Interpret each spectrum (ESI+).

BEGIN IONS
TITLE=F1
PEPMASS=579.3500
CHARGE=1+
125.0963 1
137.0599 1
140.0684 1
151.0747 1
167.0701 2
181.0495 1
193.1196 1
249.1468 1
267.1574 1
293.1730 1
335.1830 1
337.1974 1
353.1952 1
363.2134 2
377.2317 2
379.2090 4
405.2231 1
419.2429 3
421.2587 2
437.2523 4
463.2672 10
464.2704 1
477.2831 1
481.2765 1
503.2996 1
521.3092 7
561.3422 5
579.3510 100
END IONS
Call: Low-mass fragments fit 167.0701 C9H11O3+, 137.0599 C8H9O2+, 125.0963 C8H13O+. RT 4.7 min.

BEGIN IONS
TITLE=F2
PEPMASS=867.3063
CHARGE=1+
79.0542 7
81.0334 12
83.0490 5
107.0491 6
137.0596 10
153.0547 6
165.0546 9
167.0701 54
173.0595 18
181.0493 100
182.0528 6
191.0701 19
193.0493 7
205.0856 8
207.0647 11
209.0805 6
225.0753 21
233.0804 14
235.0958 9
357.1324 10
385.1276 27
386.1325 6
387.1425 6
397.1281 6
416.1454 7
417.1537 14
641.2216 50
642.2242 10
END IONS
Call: Likely formula C44H50O18 ([M+H]+, ion C44H51O18+). RT 4.7 min.
Peaks: m/z 79.0542 C6H7+; m/z 81.0334 C5H5O+; m/z 83.0490 C5H7O+; m/z 107.0491 C7H7O+; m/z 137.0596 C8H9O2+; m/z 153.0547 C8H9O3+; m/z 165.0546 C9H9O3+; m/z 167.0701 C9H11O3+; m/z 173.0595 C11H9O2+; m/z 181.0493 C9H9O4+; m/z 191.0701 C11H11O3+; m/z 193.0493 C10H9O4+; m/z 205.0856 C12H13O3+; m/z 207.0647 C11H11O4+; m/z 209.0805 C11H13O4+; m/z 225.0753 C11H13O5+; m/z 233.0804 C13H13O4+; m/z 235.0958 C13H15O4+; m/z 357.1324 C20H21O6+; m/z 385.1276 C21H21O7+; m/z 387.1425 C21H23O7+; m/z 397.1281 C22H21O7+; m/z 417.1537 C22H25O8+; m/z 641.2216 C33H37O13+
Ranked candidates for C44H50O18 [M+H]+: 0.13 COc1cc(C(=O)C(CO)Oc2c(OC)cc(C3OCC4C(c5cc(OC)c(OC(CO)C(=O)c6cc(OC)c(O)c(OC)c6)c(OC)c5)OCC34)cc2OC)cc(OC)c1O (in silico); 0.87 other

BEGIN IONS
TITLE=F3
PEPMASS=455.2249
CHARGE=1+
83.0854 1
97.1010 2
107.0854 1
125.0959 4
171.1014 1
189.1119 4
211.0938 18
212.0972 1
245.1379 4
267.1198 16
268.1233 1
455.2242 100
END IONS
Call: Tentative composition C21H36NaO9+. RT 4.8 min.
Peaks: m/z 83.0854 C6H11+; m/z 97.1010 C7H13+; m/z 125.0959 C8H13O+; m/z 189.1119 C9H17O4+; m/z 211.0938 C9H16NaO4+; m/z 245.1379 C12H21O5+; m/z 267.1198 C12H20NaO5+; m/z 455.2242 C21H36NaO9+ precursor

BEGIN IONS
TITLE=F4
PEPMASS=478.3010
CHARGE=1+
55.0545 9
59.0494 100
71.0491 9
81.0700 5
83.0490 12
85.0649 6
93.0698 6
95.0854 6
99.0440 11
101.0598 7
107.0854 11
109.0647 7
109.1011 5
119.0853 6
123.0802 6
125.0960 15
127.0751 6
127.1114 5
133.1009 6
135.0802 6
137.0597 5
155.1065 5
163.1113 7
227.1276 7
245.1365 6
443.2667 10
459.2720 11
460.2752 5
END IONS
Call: Likely formula C23H40O9 ([M+NH4]+, ion C23H44NO9+). RT 4.8 min.
Peaks: m/z 55.0545 C4H7+; m/z 59.0494 C3H7O+; m/z 71.0491 C4H7O+; m/z 81.0700 C6H9+; m/z 83.0490 C5H7O+; m/z 85.0649 C5H9O+; m/z 93.0698 C7H9+; m/z 95.0854 C7H11+; m/z 99.0440 C5H7O2+; m/z 101.0598 C5H9O2+; m/z 107.0854 C8H11+; m/z 109.0647 C7H9O+; m/z 109.1011 C8H13+; m/z 119.0853 C9H11+; m/z 123.0802 C8H11O+; m/z 125.0960 C8H13O+; m/z 127.0751 C7H11O2+; m/z 127.1114 C8H15O+; m/z 133.1009 C10H13+; m/z 135.0802 C9H11O+; m/z 137.0597 C8H9O2+; m/z 155.1065 C9H15O2+; m/z 163.1113 C11H15O+; m/z 227.1276 C12H19O4+

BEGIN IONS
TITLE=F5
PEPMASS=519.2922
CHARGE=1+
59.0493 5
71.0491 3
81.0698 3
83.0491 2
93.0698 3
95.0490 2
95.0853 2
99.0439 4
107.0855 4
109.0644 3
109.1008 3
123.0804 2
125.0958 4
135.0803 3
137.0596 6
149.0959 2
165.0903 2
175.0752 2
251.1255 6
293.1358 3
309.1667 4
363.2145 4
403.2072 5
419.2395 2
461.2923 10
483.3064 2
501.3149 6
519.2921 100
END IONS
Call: Likely formula C27H44O8 ([M+Na]+, ion C27H44NaO8+). RT 4.8 min.
Peaks: m/z 59.0493 C3H7O+; m/z 71.0491 C4H7O+; m/z 81.0698 C6H9+; m/z 83.0491 C5H7O+; m/z 93.0698 C7H9+; m/z 95.0490 C6H7O+; m/z 95.0853 C7H11+; m/z 99.0439 C5H7O2+; m/z 107.0855 C8H11+; m/z 109.0644 C7H9O+; m/z 109.1008 C8H13+; m/z 123.0804 C8H11O+; m/z 125.0958 C8H13O+; m/z 135.0803 C9H11O+; m/z 137.0596 C8H9O2+; m/z 149.0959 C10H13O+; m/z 165.0903 C10H13O2+; m/z 175.0752 C11H11O2+; m/z 251.1255 C12H20NaO4+; m/z 293.1358 C14H22NaO5+; m/z 309.1667 C15H26NaO5+; m/z 363.2145 C19H32NaO5+; m/z 419.2395 C22H36NaO6+; m/z 519.2921 C27H44NaO8+ precursor

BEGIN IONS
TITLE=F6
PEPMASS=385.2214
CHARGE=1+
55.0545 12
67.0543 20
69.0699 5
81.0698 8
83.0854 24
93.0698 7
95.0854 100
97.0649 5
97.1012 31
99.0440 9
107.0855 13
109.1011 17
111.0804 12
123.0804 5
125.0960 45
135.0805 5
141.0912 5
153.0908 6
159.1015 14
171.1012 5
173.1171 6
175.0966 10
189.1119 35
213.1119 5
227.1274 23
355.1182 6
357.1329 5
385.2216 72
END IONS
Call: Tentative composition C20H33O7+. This ion alone may not settle the call. RT 4.8 min.
Peaks: m/z 55.0545 C4H7+; m/z 67.0543 C5H7+; m/z 69.0699 C5H9+; m/z 81.0698 C6H9+; m/z 83.0854 C6H11+; m/z 93.0698 C7H9+; m/z 95.0854 C7H11+; m/z 97.0649 C6H9O+; m/z 97.1012 C7H13+; m/z 99.0440 C5H7O2+; m/z 107.0855 C8H11+; m/z 109.1011 C8H13+; m/z 111.0804 C7H11O+; m/z 123.0804 C8H11O+; m/z 125.0960 C8H13O+; m/z 135.0805 C9H11O+; m/z 141.0912 C8H13O2+; m/z 153.0908 C9H13O2+; m/z 159.1015 C8H15O3+; m/z 171.1012 C9H15O3+; m/z 173.1171 C9H17O3+; m/z 175.0966 C8H15O4+; m/z 189.1119 C9H17O4+; m/z 213.1119 C11H17O4+; m/z 227.1274 C12H19O4+; m/z 385.2216 C20H33O7+ precursor

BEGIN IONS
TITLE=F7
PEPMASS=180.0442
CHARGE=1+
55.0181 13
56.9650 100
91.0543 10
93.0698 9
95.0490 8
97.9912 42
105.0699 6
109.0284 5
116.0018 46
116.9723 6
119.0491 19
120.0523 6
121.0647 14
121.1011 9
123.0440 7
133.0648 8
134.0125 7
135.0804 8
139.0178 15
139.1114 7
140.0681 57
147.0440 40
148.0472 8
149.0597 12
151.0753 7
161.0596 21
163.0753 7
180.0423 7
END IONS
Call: Low-mass fragments fit 105.0699 C8H9+, 55.0181 C3H3O+. RT 4.8 min.

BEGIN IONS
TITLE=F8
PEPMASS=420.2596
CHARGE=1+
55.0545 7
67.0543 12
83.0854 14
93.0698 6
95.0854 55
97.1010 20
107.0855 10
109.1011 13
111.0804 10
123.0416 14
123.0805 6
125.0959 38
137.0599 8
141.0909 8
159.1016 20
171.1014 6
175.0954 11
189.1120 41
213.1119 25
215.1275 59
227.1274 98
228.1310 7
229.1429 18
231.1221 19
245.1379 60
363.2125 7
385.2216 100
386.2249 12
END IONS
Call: Tentative composition C20H38NO8+. RT 4.8 min.
Peaks: m/z 55.0545 C4H7+; m/z 67.0543 C5H7+; m/z 83.0854 C6H11+; m/z 93.0698 C7H9+; m/z 95.0854 C7H11+; m/z 97.1010 C7H13+; m/z 107.0855 C8H11+; m/z 109.1011 C8H13+; m/z 111.0804 C7H11O+; m/z 123.0805 C8H11O+; m/z 125.0959 C8H13O+; m/z 137.0599 C8H9O2+; m/z 141.0909 C8H13O2+; m/z 159.1016 C8H15O3+; m/z 171.1014 C9H15O3+; m/z 175.0954 C8H15O4+; m/z 189.1120 C9H17O4+; m/z 213.1119 C11H17O4+; m/z 215.1275 C11H19O4+; m/z 227.1274 C12H19O4+; m/z 229.1429 C12H21O4+; m/z 231.1221 C11H19O5+; m/z 245.1379 C12H21O5+; m/z 385.2216 C20H33O7+

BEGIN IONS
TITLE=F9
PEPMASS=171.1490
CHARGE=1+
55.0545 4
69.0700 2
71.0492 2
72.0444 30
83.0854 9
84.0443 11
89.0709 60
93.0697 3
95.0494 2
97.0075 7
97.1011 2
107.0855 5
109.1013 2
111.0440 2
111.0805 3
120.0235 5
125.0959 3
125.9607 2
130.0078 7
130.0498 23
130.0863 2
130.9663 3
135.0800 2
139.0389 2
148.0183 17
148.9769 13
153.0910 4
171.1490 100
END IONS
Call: Likely formula C9H18N2O ([M+H]+, ion C9H19N2O+). RT 4.8 min.
Peaks: m/z 55.0545 C4H7+; m/z 72.0444 C3H6NO+; m/z 83.0854 C6H11+; m/z 84.0443 C4H6NO+; m/z 89.0709 C3H9N2O+; m/z 93.0697 C7H9+; m/z 107.0855 C8H11+; m/z 111.0805 C7H11O+; m/z 125.0959 C8H13O+; m/z 171.1490 C9H19N2O+ precursor
Ranked candidates for C9H18N2O [M+H]+: 0.14 3-Cyclohexyl-1,1-dimethylurea, CN(C)C(=O)NC1CCCCC1; 0.86 other

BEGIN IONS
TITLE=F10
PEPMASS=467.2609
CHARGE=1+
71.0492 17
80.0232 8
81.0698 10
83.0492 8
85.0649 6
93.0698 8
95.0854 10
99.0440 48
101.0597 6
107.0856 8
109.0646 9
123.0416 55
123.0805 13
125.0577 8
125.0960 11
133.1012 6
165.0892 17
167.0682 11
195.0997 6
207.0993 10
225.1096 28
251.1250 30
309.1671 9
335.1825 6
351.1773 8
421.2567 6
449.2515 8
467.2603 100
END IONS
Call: Tentative composition C23H40NaO8+. This ion alone may not settle the call. RT 4.8 min.
Peaks: m/z 71.0492 C4H7O+; m/z 81.0698 C6H9+; m/z 83.0492 C5H7O+; m/z 85.0649 C5H9O+; m/z 93.0698 C7H9+; m/z 95.0854 C7H11+; m/z 99.0440 C5H7O2+; m/z 101.0597 C5H9O2+; m/z 107.0856 C8H11+; m/z 109.0646 C7H9O+; m/z 123.0416 C5H8NaO2+; m/z 123.0805 C8H11O+; m/z 125.0577 C5H10NaO2+; m/z 125.0960 C8H13O+; m/z 133.1012 C10H13+; m/z 165.0892 C8H14NaO2+; m/z 167.0682 C7H12NaO3+; m/z 195.0997 C9H16NaO3+; m/z 207.0993 C10H16NaO3+; m/z 225.1096 C10H18NaO4+; m/z 251.1250 C12H20NaO4+; m/z 309.1671 C15H26NaO5+; m/z 335.1825 C17H28NaO5+; m/z 351.1773 C17H28NaO6+; m/z 421.2567 C22H38NaO6+; m/z 449.2515 C23H38NaO7+; m/z 467.2603 C23H40NaO8+ precursor

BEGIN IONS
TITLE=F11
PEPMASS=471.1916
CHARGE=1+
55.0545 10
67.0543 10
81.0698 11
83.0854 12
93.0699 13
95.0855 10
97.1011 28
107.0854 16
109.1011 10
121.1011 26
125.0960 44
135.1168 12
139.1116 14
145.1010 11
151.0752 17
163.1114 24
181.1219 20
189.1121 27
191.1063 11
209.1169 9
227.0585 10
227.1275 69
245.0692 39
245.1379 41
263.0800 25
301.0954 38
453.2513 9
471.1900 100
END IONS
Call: Low-mass fragments fit 163.1114 C11H15O+, 151.0752 C9H11O2+, 145.1010 C11H13+, 139.1116 C9H15O+, 135.1168 C10H15+, 125.0960 C8H13O+, 121.1011 C9H13+, 109.1011 C8H13+, 107.0854 C8H11+, 97.1011 C7H13+, 95.0855 C7H11+, 93.0699 C7H9+, 83.0854 C6H11+, 81.0698 C6H9+, 67.0543 C5H7+, 55.0545 C4H7+. Formula candidates: C25H28FN2O6+ 0.25. RT 4.9 min.

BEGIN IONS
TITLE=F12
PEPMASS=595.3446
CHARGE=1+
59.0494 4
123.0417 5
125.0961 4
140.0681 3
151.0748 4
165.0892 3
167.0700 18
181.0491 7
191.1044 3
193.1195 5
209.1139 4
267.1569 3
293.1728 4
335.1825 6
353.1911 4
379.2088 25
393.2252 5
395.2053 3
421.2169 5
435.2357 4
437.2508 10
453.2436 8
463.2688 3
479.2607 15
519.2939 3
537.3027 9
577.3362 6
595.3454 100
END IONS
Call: Likely formula C30H52O10 ([M+Na]+, ion C30H52NaO10+). RT 4.9 min.
Peaks: m/z 59.0494 C3H7O+; m/z 123.0417 C5H8NaO2+; m/z 125.0961 C8H13O+; m/z 151.0748 C9H11O2+; m/z 165.0892 C8H14NaO2+; m/z 167.0700 C9H11O3+; m/z 181.0491 C9H9O4+; m/z 191.1044 C10H16NaO2+; m/z 193.1195 C10H18NaO2+; m/z 209.1139 C10H18NaO3+; m/z 267.1569 C13H24NaO4+; m/z 293.1728 C15H26NaO4+; m/z 335.1825 C17H28NaO5+; m/z 379.2088 C19H32NaO6+; m/z 393.2252 C20H34NaO6+; m/z 395.2053 C21H31O7+; m/z 435.2357 C22H36NaO7+; m/z 437.2508 C22H38NaO7+; m/z 479.2607 C24H40NaO8+; m/z 537.3027 C27H46NaO9+; m/z 595.3454 C30H52NaO10+ precursor

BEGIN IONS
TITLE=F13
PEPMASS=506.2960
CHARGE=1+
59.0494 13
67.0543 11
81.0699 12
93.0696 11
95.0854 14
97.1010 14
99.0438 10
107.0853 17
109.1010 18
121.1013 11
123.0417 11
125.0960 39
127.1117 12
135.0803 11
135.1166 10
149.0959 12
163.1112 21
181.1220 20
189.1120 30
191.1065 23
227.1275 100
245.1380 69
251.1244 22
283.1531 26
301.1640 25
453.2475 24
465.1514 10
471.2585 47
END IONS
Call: Tentative composition C24H44NO10+. RT 4.9 min.
Peaks: m/z 59.0494 C3H7O+; m/z 67.0543 C5H7+; m/z 81.0699 C6H9+; m/z 93.0696 C7H9+; m/z 95.0854 C7H11+; m/z 97.1010 C7H13+; m/z 99.0438 C5H7O2+; m/z 107.0853 C8H11+; m/z 109.1010 C8H13+; m/z 121.1013 C9H13+; m/z 125.0960 C8H13O+; m/z 127.1117 C8H15O+; m/z 135.0803 C9H11O+; m/z 135.1166 C10H15+; m/z 149.0959 C10H13O+; m/z 163.1112 C11H15O+; m/z 181.1220 C11H17O2+; m/z 189.1120 C9H17O4+; m/z 191.1065 C12H15O2+; m/z 227.1275 C12H19O4+; m/z 245.1380 C12H21O5+; m/z 283.1531 C15H23O5+; m/z 301.1640 C15H25O6+; m/z 453.2475 C24H37O8+; m/z 471.2585 C24H39O9+

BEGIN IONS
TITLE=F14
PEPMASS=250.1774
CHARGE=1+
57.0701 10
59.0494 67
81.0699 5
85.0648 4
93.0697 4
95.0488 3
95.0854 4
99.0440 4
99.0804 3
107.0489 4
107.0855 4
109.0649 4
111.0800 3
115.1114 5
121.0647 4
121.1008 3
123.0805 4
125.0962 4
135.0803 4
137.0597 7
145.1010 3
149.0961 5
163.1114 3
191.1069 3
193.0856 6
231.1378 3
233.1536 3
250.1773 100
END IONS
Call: Tentatively 13-aminotridec-8-enoic acid, NCCCCC=CCCCCCCC(=O)O or a related isomer (C13H25NO2, [M+Na]+). Likely class: Fatty Acyls. This ion alone may not settle the call. RT 4.9 min.
Peaks: m/z 57.0701 C4H9+; m/z 59.0494 C3H7O+; m/z 81.0699 C6H9+; m/z 85.0648 C5H9O+; m/z 93.0697 C7H9+; m/z 95.0488 C6H7O+; m/z 95.0854 C7H11+; m/z 99.0440 C5H7O2+; m/z 99.0804 C6H11O+; m/z 107.0489 C7H7O+; m/z 107.0855 C8H11+; m/z 109.0649 C7H9O+; m/z 111.0800 C7H11O+; m/z 115.1114 C7H15O+; m/z 121.0647 C8H9O+; m/z 121.1008 C9H13+; m/z 123.0805 C8H11O+; m/z 125.0962 C8H13O+; m/z 135.0803 C9H11O+; m/z 145.1010 C11H13+; m/z 149.0961 C10H13O+; m/z 163.1114 C11H15O+; m/z 250.1773 C13H25NNaO2+ precursor

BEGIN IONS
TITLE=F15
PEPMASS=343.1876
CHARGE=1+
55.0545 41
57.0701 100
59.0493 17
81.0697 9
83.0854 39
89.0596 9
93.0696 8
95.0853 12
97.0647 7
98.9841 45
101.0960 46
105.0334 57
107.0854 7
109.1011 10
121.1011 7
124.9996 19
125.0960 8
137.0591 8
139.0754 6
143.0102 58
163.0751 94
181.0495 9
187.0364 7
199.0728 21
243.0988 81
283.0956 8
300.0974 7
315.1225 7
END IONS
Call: Tentatively bis(2-butoxyethyl) 2-hydroxyethyl phosphate, CCCCOCCOP(=O)(OCCO)OCCOCCCC or a related isomer (C14H31O7P, [M+H]+). Likely class: Organic phosphoric acids and derivatives. RT 4.9 min.
Peaks: m/z 55.0545 C4H7+; m/z 57.0701 C4H9+; m/z 59.0493 C3H7O+; m/z 81.0697 C6H9+; m/z 83.0854 C6H11+; m/z 89.0596 C4H9O2+; m/z 93.0696 C7H9+; m/z 95.0853 C7H11+; m/z 97.0647 C6H9O+; m/z 98.9841 H4O4P+; m/z 101.0960 C6H13O+; m/z 105.0334 C7H5O+; m/z 107.0854 C8H11+; m/z 109.1011 C8H13+; m/z 121.1011 C9H13+; m/z 124.9996 C2H6O4P+; m/z 125.0960 C8H13O+; m/z 137.0591 C8H9O2+; m/z 139.0754 C8H11O2+; m/z 143.0102 C2H8O5P+; m/z 163.0751 C10H11O2+; m/z 187.0364 C4H12O6P+; m/z 199.0728 C6H16O5P+; m/z 243.0988 C8H20O6P+
Ranked candidates for C14H31O7P [M+H]+: 0.23 bis(2-butoxyethyl) 2-hydroxyethyl phosphate, CCCCOCCOP(=O)(OCCO)OCCOCCCC; 0.05 CCCCOCCOCCOP(=O)(O)OCCOCCCC (in silico); 0.72 other

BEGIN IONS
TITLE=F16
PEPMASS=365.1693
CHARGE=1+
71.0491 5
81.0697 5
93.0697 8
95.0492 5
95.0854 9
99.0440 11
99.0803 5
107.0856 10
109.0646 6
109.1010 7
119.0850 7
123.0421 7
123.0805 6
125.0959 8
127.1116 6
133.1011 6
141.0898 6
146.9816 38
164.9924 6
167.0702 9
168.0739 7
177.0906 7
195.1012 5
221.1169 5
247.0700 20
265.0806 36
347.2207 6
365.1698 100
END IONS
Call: Likely formula C14H31O7P ([M+Na]+, ion C14H31NaO7P+). RT 5.0 min.
Peaks: m/z 71.0491 C4H7O+; m/z 81.0697 C6H9+; m/z 93.0697 C7H9+; m/z 95.0492 C6H7O+; m/z 95.0854 C7H11+; m/z 99.0440 C5H7O2+; m/z 99.0803 C6H11O+; m/z 107.0856 C8H11+; m/z 109.0646 C7H9O+; m/z 109.1010 C8H13+; m/z 119.0850 C9H11+; m/z 123.0805 C8H11O+; m/z 125.0959 C8H13O+; m/z 127.1116 C8H15O+; m/z 133.1011 C10H13+; m/z 141.0898 C8H13O2+; m/z 146.9816 C2H5NaO4P+; m/z 164.9924 C2H7NaO5P+; m/z 167.0702 C9H11O3+; m/z 177.0906 C11H13O2+; m/z 195.1012 C11H15O3+; m/z 221.1169 C13H17O3+; m/z 247.0700 C8H17NaO5P+; m/z 265.0806 C8H19NaO6P+; m/z 365.1698 C14H31NaO7P+ precursor
Ranked candidates for C14H31O7P [M+Na]+: 0.49 bis(2-butoxyethyl) 2-hydroxyethyl phosphate, CCCCOCCOP(=O)(OCCO)OCCOCCCC; 0.51 other

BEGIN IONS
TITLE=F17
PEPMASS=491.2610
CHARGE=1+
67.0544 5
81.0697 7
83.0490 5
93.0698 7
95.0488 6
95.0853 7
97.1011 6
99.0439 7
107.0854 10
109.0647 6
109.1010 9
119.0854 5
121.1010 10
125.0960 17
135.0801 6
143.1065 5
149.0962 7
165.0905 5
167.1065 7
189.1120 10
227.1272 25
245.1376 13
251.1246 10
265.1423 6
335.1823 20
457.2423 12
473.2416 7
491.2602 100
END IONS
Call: Likely formula C25H40O8 ([M+Na]+, ion C25H40NaO8+). RT 5.0 min.
Peaks: m/z 67.0544 C5H7+; m/z 81.0697 C6H9+; m/z 83.0490 C5H7O+; m/z 93.0698 C7H9+; m/z 95.0488 C6H7O+; m/z 95.0853 C7H11+; m/z 97.1011 C7H13+; m/z 99.0439 C5H7O2+; m/z 107.0854 C8H11+; m/z 109.0647 C7H9O+; m/z 109.1010 C8H13+; m/z 119.0854 C9H11+; m/z 121.1010 C9H13+; m/z 125.0960 C8H13O+; m/z 135.0801 C9H11O+; m/z 143.1065 C8H15O2+; m/z 149.0962 C10H13O+; m/z 165.0905 C10H13O2+; m/z 167.1065 C10H15O2+; m/z 189.1120 C9H17O4+; m/z 227.1272 C12H19O4+; m/z 245.1376 C12H21O5+; m/z 251.1246 C12H20NaO4+; m/z 265.1423 C15H21O4+; m/z 335.1823 C17H28NaO5+; m/z 491.2602 C25H40NaO8+ precursor

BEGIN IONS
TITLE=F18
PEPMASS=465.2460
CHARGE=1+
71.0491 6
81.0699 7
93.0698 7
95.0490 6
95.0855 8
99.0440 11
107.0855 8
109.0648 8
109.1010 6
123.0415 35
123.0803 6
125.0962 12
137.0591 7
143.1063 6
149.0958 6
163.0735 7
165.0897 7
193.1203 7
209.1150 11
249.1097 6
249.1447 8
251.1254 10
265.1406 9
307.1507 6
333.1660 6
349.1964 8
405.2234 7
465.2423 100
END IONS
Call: Low-mass fragments fit 149.0958 C10H13O+, 143.1063 C8H15O2+, 125.0962 C8H13O+, 123.0803 C8H11O+, 109.1010 C8H13+, 109.0648 C7H9O+, 107.0855 C8H11+, 99.0440 C5H7O2+, 95.0855 C7H11+, 95.0490 C6H7O+, 93.0698 C7H9+, 81.0699 C6H9+, 71.0491 C4H7O+. RT 5.0 min.

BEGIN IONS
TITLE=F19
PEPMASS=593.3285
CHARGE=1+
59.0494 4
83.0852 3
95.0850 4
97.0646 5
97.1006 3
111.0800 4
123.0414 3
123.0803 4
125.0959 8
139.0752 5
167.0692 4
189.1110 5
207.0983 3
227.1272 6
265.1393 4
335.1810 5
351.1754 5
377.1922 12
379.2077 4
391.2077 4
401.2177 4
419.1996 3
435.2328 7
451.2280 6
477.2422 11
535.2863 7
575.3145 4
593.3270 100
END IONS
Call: Tentative composition C30H50NaO10+. RT 5.0 min.
Peaks: m/z 59.0494 C3H7O+; m/z 83.0852 C6H11+; m/z 95.0850 C7H11+; m/z 97.0646 C6H9O+; m/z 97.1006 C7H13+; m/z 111.0800 C7H11O+; m/z 123.0414 C5H8NaO2+; m/z 123.0803 C8H11O+; m/z 125.0959 C8H13O+; m/z 139.0752 C8H11O2+; m/z 167.0692 C9H11O3+; m/z 189.1110 C9H17O4+; m/z 207.0983 C10H16NaO3+; m/z 227.1272 C12H19O4+; m/z 377.1922 C19H30NaO6+; m/z 379.2077 C19H32NaO6+; m/z 391.2077 C20H32NaO6+; m/z 401.2177 C20H33O8+; m/z 535.2863 C27H44NaO9+; m/z 593.3270 C30H50NaO10+ precursor

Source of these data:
Source given for the study: built environment
MS platform: Q Exactive
Extract: 50% ethanol
Material: metal surface swab
Setting: research building
Surface location: water_fountain
Method: C18 positive ESI Q Exactive Plus
Study: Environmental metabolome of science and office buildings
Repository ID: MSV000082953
